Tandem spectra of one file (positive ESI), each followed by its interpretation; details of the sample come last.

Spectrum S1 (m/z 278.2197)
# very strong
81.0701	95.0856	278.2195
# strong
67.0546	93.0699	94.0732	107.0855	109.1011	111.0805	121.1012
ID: Composition C18H29O2+; not identified further. What was isolated is the M+1 isotope of that ion. (p = 0.98). Eluted at 387 s.

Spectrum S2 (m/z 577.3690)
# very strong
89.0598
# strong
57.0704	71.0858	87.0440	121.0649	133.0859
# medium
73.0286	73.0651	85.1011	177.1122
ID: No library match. Formula candidates: C28H53N2O10+ (81% of fragment height). Fragments with one fitting formula: 133.0859 C6H13O3+, 121.0649 C8H9O+, 89.0598 C4H9O2+, 87.0440 C4H7O2+, 85.1011 C6H13+, 73.0651 C4H9O+, 73.0286 C3H5O2+, 71.0858 C5H11+, 57.0704 C4H9+. Possible markers: 133.0859 (polyethylene glycol unit), 89.0598 (polyethylene glycol unit). Eluted at 388 s.

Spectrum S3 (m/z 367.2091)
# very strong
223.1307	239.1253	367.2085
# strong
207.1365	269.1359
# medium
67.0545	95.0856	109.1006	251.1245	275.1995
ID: Tentative composition C18H32NaO6+. (p = 0.57). Eluted at 388 s.
Annotated peaks: 367.2085: C18H32NaO6+ (precursor) | 275.1995: C18H27O2+ | 269.1359: C12H22NaO5+ | 251.1245: C12H20NaO4+ | 239.1253: C11H20NaO4+ | 223.1307: C11H20NaO3+ | 207.1365: C11H20NaO2+ | 109.1006: C8H13+ | 95.0856: C7H11+ | 67.0545: C5H7+

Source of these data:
Source given for the study: environmental samples
Acquired on: Q Exactive
Preparation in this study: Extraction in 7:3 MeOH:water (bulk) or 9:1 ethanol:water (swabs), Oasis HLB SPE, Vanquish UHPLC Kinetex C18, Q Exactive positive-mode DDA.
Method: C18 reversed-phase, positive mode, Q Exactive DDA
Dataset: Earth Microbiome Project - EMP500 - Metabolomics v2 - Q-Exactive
